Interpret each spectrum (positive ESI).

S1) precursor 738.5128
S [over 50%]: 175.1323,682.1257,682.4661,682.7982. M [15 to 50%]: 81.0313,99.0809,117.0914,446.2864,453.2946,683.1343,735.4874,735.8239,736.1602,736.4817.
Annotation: Fragments with one fitting formula: 117.0914 C6H13O2+, 99.0809 C6H11O+. Formula: undetermined. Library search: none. RT 9.5 min.

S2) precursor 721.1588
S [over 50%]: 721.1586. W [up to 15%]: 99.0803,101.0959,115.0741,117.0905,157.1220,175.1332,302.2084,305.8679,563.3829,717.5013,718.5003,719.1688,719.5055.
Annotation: Fragments with one fitting formula: 157.1220 C9H17O2+, 101.0959 C6H13O+, 99.0803 C6H11O+. Formula: undetermined. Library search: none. RT 9.9 min.

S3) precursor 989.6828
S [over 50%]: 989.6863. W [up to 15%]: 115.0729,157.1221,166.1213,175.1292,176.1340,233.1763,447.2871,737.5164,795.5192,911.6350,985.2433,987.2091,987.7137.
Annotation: Neutral losses: C6H6 to 911.6350. Fragments with one fitting formula: 157.1221 C9H17O2+. Formula: undetermined. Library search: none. RT 9.5 min.

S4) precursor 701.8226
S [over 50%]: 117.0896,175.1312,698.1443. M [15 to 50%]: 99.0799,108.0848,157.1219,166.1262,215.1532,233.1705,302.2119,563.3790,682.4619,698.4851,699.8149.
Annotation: Fragments with one fitting formula: 157.1219 C9H17O2+. Formula: undetermined. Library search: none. RT 9.5 min.

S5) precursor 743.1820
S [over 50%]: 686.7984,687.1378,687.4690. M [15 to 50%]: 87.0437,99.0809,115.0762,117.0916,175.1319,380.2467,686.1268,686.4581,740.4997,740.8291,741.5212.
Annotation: Fragments with one fitting formula: 117.0916 C6H13O2+, 99.0809 C6H11O+, 87.0437 C4H7O2+. Formula: undetermined. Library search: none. RT 9.7 min.

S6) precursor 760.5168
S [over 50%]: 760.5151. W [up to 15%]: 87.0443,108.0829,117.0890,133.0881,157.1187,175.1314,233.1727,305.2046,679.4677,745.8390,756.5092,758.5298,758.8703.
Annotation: Fragments with one fitting formula: 87.0443 C4H7O2+. Formula: undetermined. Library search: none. RT 9.4 min.

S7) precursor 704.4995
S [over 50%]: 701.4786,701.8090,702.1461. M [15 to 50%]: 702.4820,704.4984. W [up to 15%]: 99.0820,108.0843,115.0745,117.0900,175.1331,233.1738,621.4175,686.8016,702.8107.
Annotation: Formula: undetermined. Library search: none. RT 9.9 min.

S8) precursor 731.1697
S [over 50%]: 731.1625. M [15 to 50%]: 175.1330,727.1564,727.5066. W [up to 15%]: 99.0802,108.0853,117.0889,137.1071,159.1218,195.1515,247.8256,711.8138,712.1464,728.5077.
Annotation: Fragments with one fitting formula: 137.1071 C8H13N2+, 99.0802 C6H11O+. Formula: undetermined. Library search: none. RT 9.4 min.

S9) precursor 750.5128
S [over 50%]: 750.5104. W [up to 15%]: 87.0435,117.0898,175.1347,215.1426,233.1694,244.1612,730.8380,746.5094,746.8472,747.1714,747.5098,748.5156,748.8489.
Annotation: Fragments with one fitting formula: 87.0435 C4H7O2+. Formula: undetermined. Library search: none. RT 9.6 min.

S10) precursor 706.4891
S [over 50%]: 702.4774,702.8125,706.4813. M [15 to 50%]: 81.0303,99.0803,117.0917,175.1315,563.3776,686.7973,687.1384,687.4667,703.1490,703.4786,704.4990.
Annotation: Fragments with one fitting formula: 99.0803 C6H11O+. Formula: undetermined. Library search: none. RT 9.8 min.

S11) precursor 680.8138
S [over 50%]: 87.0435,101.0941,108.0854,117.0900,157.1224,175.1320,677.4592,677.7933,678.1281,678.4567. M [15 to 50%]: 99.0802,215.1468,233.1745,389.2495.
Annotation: Fragments with one fitting formula: 157.1224 C9H17O2+, 99.0802 C6H11O+, 87.0435 C4H7O2+. Formula: undetermined. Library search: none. RT 9.5 min.

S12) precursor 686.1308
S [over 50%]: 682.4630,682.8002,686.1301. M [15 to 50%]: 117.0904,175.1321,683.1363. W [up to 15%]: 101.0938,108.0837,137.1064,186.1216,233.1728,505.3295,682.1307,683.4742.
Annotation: Fragments with one fitting formula: 137.1064 C8H13N2+. Formula: undetermined. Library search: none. RT 9.7 min.

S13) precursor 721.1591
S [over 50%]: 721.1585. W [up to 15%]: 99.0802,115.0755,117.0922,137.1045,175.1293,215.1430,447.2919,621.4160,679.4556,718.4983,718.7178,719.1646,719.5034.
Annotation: Fragments with one fitting formula: 115.0755 C6H11O2+, 99.0802 C6H11O+. Formula: undetermined. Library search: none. RT 9.9 min.

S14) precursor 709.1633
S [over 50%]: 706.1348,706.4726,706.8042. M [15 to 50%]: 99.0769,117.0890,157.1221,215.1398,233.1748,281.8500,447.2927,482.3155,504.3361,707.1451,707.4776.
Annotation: Fragments with one fitting formula: 157.1221 C9H17O2+. Formula: undetermined. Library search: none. RT 9.5 min.

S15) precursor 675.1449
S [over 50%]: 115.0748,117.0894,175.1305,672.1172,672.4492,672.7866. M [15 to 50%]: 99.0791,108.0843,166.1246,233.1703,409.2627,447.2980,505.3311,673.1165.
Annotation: Best ion formula, uncertain: C36H28NaO12+. This scan alone may not settle the call. Much of the strong signal is not assigned to this ion. RT 9.4 min.

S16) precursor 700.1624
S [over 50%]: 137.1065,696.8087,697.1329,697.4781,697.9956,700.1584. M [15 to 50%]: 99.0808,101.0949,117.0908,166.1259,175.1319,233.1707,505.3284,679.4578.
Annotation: Fragments with one fitting formula: 137.1065 C8H13N2+, 117.0908 C6H13O2+, 99.0808 C6H11O+. Formula: undetermined. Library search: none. RT 9.7 min.

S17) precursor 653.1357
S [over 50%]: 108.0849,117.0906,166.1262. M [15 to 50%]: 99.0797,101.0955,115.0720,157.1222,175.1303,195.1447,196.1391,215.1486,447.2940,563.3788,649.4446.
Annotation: Fragments with one fitting formula: 157.1222 C9H17O2+, 117.0906 C6H13O2+. Formula: undetermined. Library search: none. RT 9.5 min.

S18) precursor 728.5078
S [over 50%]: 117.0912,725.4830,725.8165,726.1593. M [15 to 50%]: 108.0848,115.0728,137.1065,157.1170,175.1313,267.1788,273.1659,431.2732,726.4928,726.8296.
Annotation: Fragments with one fitting formula: 137.1065 C8H13N2+, 117.0912 C6H13O2+. Formula: undetermined. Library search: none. RT 9.7 min.

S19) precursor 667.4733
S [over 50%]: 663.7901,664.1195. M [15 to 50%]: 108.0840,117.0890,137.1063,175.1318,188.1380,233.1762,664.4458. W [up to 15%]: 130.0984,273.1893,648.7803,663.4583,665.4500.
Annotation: Fragments with one fitting formula: 137.1063 C8H13N2+. Formula: undetermined. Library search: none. RT 9.4 min.

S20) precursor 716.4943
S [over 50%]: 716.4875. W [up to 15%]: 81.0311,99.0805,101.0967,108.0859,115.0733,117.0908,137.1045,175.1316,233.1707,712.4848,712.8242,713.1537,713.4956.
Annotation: Fragments with one fitting formula: 117.0908 C6H13O2+, 99.0805 C6H11O+. Formula: undetermined. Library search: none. RT 9.5 min.

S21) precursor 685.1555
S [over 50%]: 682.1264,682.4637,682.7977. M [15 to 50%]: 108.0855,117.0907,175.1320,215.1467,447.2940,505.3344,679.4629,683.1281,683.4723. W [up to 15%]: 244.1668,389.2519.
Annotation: Fragments with one fitting formula: 117.0907 C6H13O2+. Formula: undetermined. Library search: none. RT 9.7 min.

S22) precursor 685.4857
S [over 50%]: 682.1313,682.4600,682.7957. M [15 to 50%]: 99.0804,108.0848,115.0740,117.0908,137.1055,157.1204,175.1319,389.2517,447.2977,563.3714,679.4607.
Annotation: Fragments with one fitting formula: 117.0908 C6H13O2+, 99.0804 C6H11O+. Formula: undetermined. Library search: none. RT 9.7 min.

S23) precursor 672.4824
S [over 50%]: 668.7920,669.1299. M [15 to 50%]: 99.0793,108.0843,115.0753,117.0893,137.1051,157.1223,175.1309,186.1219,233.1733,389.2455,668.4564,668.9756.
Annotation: Fragments with one fitting formula: 157.1223 C9H17O2+, 115.0753 C6H11O2+. Formula: undetermined. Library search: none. RT 9.7 min.

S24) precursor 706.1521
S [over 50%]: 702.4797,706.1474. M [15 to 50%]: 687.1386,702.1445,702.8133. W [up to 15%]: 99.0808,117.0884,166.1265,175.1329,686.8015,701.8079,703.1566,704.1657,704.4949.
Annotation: Fragments with one fitting formula: 99.0808 C6H11O+. Formula: undetermined. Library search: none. RT 9.9 min.

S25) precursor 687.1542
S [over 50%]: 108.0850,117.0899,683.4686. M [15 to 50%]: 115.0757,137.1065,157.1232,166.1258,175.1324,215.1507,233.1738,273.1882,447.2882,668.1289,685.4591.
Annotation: Fragments with one fitting formula: 137.1065 C8H13N2+, 115.0757 C6H11O2+. Formula: undetermined. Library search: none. RT 9.6 min.

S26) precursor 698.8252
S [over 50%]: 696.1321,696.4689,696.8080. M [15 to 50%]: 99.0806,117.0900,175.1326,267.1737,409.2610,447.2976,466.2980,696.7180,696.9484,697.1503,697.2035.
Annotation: Fragments with one fitting formula: 99.0806 C6H11O+. Formula: undetermined. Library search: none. RT 9.9 min.

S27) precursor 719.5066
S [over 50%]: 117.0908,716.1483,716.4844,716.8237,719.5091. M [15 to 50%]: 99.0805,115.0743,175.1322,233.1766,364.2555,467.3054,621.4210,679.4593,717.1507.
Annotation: Fragments with one fitting formula: 117.0908 C6H13O2+, 99.0805 C6H11O+. Formula: undetermined. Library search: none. RT 9.9 min.

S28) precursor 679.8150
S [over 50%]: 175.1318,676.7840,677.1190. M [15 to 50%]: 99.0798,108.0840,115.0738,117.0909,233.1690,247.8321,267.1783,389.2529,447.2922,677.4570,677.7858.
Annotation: Fragments with one fitting formula: 117.0909 C6H13O2+. Formula: undetermined. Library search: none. RT 9.7 min.

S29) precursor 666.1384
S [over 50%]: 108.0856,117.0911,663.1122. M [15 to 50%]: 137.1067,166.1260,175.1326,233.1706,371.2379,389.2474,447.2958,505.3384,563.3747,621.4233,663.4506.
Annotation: Fragments with one fitting formula: 137.1067 C8H13N2+, 117.0911 C6H13O2+. Formula: undetermined. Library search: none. RT 9.5 min.
